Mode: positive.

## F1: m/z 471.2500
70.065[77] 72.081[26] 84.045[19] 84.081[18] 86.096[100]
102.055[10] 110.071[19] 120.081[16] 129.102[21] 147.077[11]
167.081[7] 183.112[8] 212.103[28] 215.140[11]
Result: Small ions: 147.077 C5H11N2O3+, 120.081 C8H10N+, 110.071 C5H8N3+, 102.055 C4H8NO2+, 86.096 C5H12N+, 84.081 C5H10N+, 84.045 C4H6NO+, 72.081 C4H10N+, 70.065 C4H8N+. No formula scored well. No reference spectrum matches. Elutes at 181 s.

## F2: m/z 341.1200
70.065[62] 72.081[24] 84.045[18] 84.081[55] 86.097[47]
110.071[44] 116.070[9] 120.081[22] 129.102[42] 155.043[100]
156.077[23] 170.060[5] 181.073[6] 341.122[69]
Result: Tentative composition C15H18N4NaO4+. Another ion of the same compound would help confirm this. Elutes at 74 s.
Annotated peaks: 341.122: precursor; 181.073: C10H10N2Na+; 170.060: C11H8NO+; 156.077: C6H10N3O2+; 155.043: C4H8N2NaO3+; 120.081: C8H10N+; 116.070: C5H10NO2+; 110.071: C5H8N3+; 86.097: C5H12N+; 84.081: C5H10N+; 84.045: C4H6NO+; 72.081: C4H10N+; 70.065: C4H8N+

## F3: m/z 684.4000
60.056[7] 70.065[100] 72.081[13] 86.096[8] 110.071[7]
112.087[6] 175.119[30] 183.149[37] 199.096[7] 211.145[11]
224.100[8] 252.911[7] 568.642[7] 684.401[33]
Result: Likely formula C30H53N9O9 ([M+H]+, ion C30H54N9O9+). Class: Polypeptides. Elutes at 46 s.
Annotated peaks: 684.401: precursor; 211.145: C11H19N2O2+; 199.096: C10H15O4+; 183.149: C10H19N2O+; 175.119: C6H15N4O2+; 112.087: C5H10N3+; 110.071: C5H8N3+; 86.096: C5H12N+; 72.081: C4H10N+; 70.065: C4H8N+

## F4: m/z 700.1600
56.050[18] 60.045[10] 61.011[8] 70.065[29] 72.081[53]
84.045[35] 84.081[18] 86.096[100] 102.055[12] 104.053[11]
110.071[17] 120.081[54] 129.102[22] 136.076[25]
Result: Small ions: 136.076 C8H10NO+, 120.081 C8H10N+, 110.071 C5H8N3+, 102.055 C4H8NO2+, 86.096 C5H12N+, 84.081 C5H10N+, 84.045 C4H6NO+, 72.081 C4H10N+, 70.065 C4H8N+, 60.045 C2H6NO+, 56.050 C3H6N+. Tentative formulas, best first: C23H34N5O18S+ 0.26. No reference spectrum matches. Elutes at 304 s.

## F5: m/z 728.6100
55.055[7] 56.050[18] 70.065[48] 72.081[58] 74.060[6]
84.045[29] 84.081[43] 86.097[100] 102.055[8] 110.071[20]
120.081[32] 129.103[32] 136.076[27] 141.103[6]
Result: Small ions: 141.103 C7H13N2O+, 136.076 C8H10NO+, 120.081 C8H10N+, 110.071 C5H8N3+, 102.055 C4H8NO2+, 86.097 C5H12N+, 84.081 C5H10N+, 84.045 C4H6NO+, 74.060 C3H8NO+, 72.081 C4H10N+, 70.065 C4H8N+, 56.050 C3H6N+, 55.055 C4H7+. No formula scored well. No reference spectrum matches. Elutes at 316 s.

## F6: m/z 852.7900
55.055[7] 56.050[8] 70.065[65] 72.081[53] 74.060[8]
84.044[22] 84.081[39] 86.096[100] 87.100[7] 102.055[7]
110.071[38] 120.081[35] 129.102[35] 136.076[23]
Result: Small ions: 136.076 C8H10NO+, 120.081 C8H10N+, 110.071 C5H8N3+, 102.055 C4H8NO2+, 86.096 C5H12N+, 84.081 C5H10N+, 84.044 C4H6NO+, 74.060 C3H8NO+, 72.081 C4H10N+, 70.065 C4H8N+, 56.050 C3H6N+, 55.055 C4H7+. No formula scored well. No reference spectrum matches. Elutes at 283 s.

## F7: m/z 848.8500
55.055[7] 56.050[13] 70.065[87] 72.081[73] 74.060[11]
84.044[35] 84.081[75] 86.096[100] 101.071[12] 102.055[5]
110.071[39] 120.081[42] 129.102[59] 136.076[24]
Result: Small ions: 136.076 C8H10NO+, 120.081 C8H10N+, 110.071 C5H8N3+, 102.055 C4H8NO2+, 101.071 C4H9N2O+, 86.096 C5H12N+, 84.081 C5H10N+, 84.044 C4H6NO+, 74.060 C3H8NO+, 72.081 C4H10N+, 70.065 C4H8N+, 56.050 C3H6N+, 55.055 C4H7+. No formula scored well. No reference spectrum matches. Elutes at 266 s.

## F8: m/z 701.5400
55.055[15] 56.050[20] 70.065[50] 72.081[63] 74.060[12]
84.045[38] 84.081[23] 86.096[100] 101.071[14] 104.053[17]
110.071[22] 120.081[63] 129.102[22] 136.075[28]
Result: Small ions: 120.081 C8H10N+, 110.071 C5H8N3+, 101.071 C4H9N2O+, 86.096 C5H12N+, 84.081 C5H10N+, 84.045 C4H6NO+, 74.060 C3H8NO+, 72.081 C4H10N+, 70.065 C4H8N+, 56.050 C3H6N+, 55.055 C4H7+. No formula scored well. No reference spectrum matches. Elutes at 342 s.

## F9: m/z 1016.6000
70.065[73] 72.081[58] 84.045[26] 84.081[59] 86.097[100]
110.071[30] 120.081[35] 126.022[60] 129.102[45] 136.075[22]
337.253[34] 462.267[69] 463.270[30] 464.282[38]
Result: Small ions: 136.075 C8H10NO+, 120.081 C8H10N+, 110.071 C5H8N3+, 86.097 C5H12N+, 84.081 C5H10N+, 84.045 C4H6NO+, 72.081 C4H10N+, 70.065 C4H8N+. No formula scored well. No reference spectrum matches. Elutes at 286 s.

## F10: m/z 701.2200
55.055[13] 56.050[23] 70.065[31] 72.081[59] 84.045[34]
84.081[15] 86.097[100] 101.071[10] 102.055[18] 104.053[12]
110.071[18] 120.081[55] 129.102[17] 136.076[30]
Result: Small ions: 136.076 C8H10NO+, 120.081 C8H10N+, 110.071 C5H8N3+, 102.055 C4H8NO2+, 101.071 C4H9N2O+, 86.097 C5H12N+, 84.081 C5H10N+, 84.045 C4H6NO+, 72.081 C4H10N+, 70.065 C4H8N+, 56.050 C3H6N+, 55.055 C4H7+. Tentative formulas, best first: C21H41N4O22+ 0.13. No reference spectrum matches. Elutes at 331 s.

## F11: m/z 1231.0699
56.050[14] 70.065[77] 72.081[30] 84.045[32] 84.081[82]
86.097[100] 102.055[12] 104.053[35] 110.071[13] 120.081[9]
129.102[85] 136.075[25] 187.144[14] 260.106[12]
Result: Small ions: 120.081 C8H10N+, 110.071 C5H8N3+, 102.055 C4H8NO2+, 86.097 C5H12N+, 84.081 C5H10N+, 84.045 C4H6NO+, 72.081 C4H10N+, 70.065 C4H8N+, 56.050 C3H6N+. No formula scored well. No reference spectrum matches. Elutes at 249 s.

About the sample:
Species: Mus musculus
Instrument: Q Exactive
Material: jejunum
Method: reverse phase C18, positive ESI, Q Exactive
Extract: methanol-water (1:1)
Project: ABX 3D Mouse Plates 1-16
